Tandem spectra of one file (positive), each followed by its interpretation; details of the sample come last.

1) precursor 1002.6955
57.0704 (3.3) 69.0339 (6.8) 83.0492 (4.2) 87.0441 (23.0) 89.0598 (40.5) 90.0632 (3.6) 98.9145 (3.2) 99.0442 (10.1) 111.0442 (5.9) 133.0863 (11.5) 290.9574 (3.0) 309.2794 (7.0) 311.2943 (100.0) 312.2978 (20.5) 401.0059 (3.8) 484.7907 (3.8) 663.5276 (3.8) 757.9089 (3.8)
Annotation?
Low-mass fragments fit 133.0863 C6H13O3+, 99.0442 C5H7O2+, 89.0598 C4H9O2+, 87.0441 C4H7O2+, 69.0339 C4H5O+. Often a marker: 89.0598 (polyethylene glycol unit); isomers are possible. Formula: undetermined. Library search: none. Elutes at 430 s.

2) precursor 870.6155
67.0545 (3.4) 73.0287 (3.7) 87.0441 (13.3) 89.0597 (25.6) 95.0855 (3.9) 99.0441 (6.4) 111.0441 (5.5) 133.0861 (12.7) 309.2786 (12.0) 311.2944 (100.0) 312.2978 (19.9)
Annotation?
Low-mass fragments fit 133.0861 C6H13O3+, 111.0441 C6H7O2+, 99.0441 C5H7O2+, 89.0597 C4H9O2+, 87.0441 C4H7O2+. Often a marker: 89.0597 (polyethylene glycol unit); isomers are possible. Formula: undetermined. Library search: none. Elutes at 433 s.

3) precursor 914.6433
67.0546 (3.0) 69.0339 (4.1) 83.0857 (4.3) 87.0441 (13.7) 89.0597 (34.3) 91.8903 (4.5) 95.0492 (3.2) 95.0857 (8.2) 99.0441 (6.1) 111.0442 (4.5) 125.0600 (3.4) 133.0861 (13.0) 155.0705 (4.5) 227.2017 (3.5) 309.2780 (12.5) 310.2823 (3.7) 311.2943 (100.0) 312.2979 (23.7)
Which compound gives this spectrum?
Low-mass fragments fit 133.0861 C6H13O3+, 99.0441 C5H7O2+, 95.0857 C7H11+, 89.0597 C4H9O2+, 87.0441 C4H7O2+. Often a marker: 89.0597 (polyethylene glycol unit); isomers are possible. Formula: undetermined. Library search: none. Elutes at 435 s.

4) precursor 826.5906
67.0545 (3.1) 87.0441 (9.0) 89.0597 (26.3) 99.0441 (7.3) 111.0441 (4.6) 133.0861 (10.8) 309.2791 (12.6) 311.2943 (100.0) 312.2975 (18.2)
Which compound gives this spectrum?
Low-mass fragments fit 133.0861 C6H13O3+, 99.0441 C5H7O2+, 89.0597 C4H9O2+, 87.0441 C4H7O2+. Often a marker: 89.0597 (polyethylene glycol unit); isomers are possible. Formula: undetermined. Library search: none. Elutes at 435 s.

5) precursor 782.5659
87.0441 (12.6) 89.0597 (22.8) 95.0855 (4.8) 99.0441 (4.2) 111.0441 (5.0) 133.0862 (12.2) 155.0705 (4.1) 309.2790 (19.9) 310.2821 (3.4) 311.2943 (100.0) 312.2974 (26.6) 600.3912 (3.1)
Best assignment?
Low-mass fragments fit 133.0862 C6H13O3+, 111.0441 C6H7O2+, 89.0597 C4H9O2+, 87.0441 C4H7O2+. Often a marker: 89.0597 (polyethylene glycol unit); isomers are possible. Formula: undetermined. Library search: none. Elutes at 436 s.

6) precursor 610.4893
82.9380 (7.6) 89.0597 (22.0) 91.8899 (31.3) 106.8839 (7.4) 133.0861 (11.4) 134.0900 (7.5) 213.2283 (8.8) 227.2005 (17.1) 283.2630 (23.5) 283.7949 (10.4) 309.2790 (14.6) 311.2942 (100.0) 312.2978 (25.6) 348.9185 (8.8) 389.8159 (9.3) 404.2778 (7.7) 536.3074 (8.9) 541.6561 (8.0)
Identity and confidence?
[M+NH4]+ of C32H64O9; a weak lead is CCCCCCCCCCCCCCCCCC(=O)OCCOCCOCCOCCOCCOCCOCCO or something close to it. Class: Fatty Acyls. This scan alone may not settle the call. (p = 0.53). Elutes at 446 s.
Structure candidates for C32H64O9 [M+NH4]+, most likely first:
- CCCCCCCCCCCCCCCCCC(=O)OCCOCCOCCOCCOCCOCCOCCO 0.53
- other 0.47

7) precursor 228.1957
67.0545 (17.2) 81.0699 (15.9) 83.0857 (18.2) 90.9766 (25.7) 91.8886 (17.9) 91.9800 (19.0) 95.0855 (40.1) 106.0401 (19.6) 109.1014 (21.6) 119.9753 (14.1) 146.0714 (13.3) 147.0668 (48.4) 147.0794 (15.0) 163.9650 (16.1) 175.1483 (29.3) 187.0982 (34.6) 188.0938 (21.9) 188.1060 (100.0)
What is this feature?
Assigned ions: 175.1483 C13H19+, 109.1014 C8H13+, 95.0855 C7H11+, 83.0857 C6H11+, 81.0699 C6H9+, 67.0545 C5H7+. Ion formula probably C13H26NO2+. Much of the strong signal is not assigned to this ion. Elutes at 449 s.

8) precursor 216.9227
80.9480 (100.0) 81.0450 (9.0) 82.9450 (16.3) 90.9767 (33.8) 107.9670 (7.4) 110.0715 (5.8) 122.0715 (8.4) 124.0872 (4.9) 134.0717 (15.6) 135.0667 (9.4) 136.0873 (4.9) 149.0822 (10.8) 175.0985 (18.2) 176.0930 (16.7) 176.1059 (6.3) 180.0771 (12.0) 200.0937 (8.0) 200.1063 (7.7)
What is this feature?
Reads as salt cluster ion (C2O2ClF3Na3+). This scan alone may not settle the call. (p = 0.92). Elutes at 451 s.

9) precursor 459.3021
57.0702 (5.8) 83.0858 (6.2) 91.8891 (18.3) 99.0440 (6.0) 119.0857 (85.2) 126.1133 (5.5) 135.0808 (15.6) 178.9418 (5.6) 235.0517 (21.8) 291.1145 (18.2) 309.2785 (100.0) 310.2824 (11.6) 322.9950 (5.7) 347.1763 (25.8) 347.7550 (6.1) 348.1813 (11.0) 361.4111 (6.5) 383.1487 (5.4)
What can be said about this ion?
Ion formula probably C28H44O3P+. This scan alone may not settle the call. Elutes at 453 s.

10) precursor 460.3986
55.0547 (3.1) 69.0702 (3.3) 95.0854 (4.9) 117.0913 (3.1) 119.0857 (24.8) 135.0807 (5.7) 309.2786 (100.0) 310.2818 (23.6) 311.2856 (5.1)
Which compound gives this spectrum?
Assigned ions: 135.0807 C9H11O+, 119.0857 C9H11+, 95.0854 C7H11+. Ion C26H54NO5+, likely [M+NH4]+ of C26H50O5; structure open. Much of the strong signal is not assigned to this ion. Elutes at 457 s.

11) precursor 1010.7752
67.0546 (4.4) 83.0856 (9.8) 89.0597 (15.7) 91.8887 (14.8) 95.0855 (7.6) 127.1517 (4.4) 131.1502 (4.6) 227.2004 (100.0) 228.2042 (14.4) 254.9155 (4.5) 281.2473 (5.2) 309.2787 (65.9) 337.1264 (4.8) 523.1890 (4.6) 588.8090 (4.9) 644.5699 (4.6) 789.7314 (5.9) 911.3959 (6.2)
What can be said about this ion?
Fragments: 309.2787 C20H37O2+, 227.2004 C14H27O2+, 83.0856 C6H11+. [M+NH4]+ of C54H104O15; a weak lead is CCCCCCCCC=CCCCCCCCC(=O)OCCOCCOCCOCCOCCOCCOCCOCCOCCOCCOCCOCCOC(=O)CCCCCCCCCCC or something close to it. (p = 0.68). Elutes at 469 s.
Structure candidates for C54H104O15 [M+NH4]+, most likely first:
- CCCCCCCCC=CCCCCCCCC(=O)OCCOCCOCCOCCOCCOCCOCCOCCOCCOCCOCCOCCOC(=O)CCCCCCCCCCC 0.68
- other 0.32

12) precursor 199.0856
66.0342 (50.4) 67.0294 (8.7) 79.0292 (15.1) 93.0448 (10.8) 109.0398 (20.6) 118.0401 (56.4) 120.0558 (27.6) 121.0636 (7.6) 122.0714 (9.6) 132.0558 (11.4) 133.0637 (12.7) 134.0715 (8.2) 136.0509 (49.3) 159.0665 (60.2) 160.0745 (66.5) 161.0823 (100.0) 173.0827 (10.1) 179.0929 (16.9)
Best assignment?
Low-mass fragments fit 159.0665 C8H7N4+, 132.0558 C7H6N3+, 109.0398 C5H5N2O+, 79.0292 C4H3N2+, 66.0342 C4H4N+. Formula: undetermined. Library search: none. Elutes at 475 s.

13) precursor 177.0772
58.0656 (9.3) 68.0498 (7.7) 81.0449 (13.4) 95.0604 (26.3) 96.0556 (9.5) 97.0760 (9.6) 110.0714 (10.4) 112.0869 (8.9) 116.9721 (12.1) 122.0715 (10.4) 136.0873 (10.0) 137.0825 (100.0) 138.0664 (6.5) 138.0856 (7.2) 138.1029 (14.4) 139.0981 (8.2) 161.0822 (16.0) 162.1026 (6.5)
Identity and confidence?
Ion formula probably C8H9N4O+. This scan alone may not settle the call. (p = 0.83). Elutes at 483 s.

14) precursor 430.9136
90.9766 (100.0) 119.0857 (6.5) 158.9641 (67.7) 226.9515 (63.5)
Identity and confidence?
Reads as salt cluster ion (C6H6O12Na7+). (p = 0.84). Elutes at 495 s.

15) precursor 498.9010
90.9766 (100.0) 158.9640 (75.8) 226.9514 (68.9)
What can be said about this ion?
Reads as salt cluster ion (C7H3O10F6Na6+). (p = 0.96). Elutes at 496 s.

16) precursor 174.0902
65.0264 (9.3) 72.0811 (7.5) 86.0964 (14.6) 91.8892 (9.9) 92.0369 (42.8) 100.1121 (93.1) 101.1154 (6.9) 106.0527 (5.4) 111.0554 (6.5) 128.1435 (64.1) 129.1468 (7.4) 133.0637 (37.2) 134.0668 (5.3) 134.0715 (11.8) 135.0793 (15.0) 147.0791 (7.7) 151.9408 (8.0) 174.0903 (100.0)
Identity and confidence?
Low-mass fragments fit 134.0715 C7H8N3+, 100.1121 C6H14N+, 86.0964 C5H12N+, 72.0811 C4H10N+. Often a marker: 86.0964 (leucine or isoleucine immonium); isomers are possible. Formula: undetermined. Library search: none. Elutes at 497 s.

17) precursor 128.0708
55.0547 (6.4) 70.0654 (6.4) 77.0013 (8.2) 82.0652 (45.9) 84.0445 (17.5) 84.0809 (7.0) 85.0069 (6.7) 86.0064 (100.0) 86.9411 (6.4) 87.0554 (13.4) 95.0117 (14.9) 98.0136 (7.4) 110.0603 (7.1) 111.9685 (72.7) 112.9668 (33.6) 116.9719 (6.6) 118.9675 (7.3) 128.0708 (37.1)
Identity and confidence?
Neutral losses: CH2O2 to 82.0652. Main product ions: 110.0603 C6H8NO+, 84.0809 C5H10N+, 84.0445 C4H6NO+, 82.0652 C5H8N+, 70.0654 C4H8N+, 55.0547 C4H7+. Ion formula probably C6H10NO2+. Much of the strong signal is not assigned to this ion. Elutes at 502 s.

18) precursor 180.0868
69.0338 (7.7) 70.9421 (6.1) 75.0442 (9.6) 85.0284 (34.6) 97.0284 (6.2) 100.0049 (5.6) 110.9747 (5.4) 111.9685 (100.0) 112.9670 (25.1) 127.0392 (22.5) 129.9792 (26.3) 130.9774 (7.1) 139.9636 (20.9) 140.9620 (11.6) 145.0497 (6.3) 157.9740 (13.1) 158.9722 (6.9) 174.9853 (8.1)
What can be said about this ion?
Ion formula probably C6H14NO5+. Much of the strong signal is not assigned to this ion. Elutes at 532 s.

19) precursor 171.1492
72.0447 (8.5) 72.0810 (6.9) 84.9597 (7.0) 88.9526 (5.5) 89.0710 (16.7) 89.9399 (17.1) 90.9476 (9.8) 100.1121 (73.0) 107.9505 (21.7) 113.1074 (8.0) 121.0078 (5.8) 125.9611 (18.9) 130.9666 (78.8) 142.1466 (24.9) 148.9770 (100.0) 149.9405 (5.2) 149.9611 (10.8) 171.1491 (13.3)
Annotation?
Peaks explained: 113.1074 C6H13N2+, 100.1121 C6H14N+, 89.0710 C3H9N2O+, 72.0810 C4H10N+, 72.0447 C3H6NO+. Ion C9H19N2O+, likely [M+H]+ of C9H18N2O; structure open. Much of the strong signal is not assigned to this ion. Elutes at 560 s.

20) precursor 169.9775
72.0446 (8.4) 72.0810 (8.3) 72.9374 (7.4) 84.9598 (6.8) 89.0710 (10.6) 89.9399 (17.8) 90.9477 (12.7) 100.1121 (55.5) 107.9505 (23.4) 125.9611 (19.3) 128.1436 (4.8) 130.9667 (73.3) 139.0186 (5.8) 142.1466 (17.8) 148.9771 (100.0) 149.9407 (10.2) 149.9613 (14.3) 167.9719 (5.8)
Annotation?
Reads as iron adduct ion (FeC4H6N2O2+). (p = 0.97). Elutes at 562 s.

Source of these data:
Sample origin: Lactobacillus gasseri
MS platform: Q Exactive
Preparation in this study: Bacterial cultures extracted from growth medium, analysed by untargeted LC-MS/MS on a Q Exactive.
Sample: strain: G000014425 | Lactobacillus gasseri ATCC 33323 = JCM 1131; treatment: no bile acids (control); material: bacterial culture; time: 0 h
Title: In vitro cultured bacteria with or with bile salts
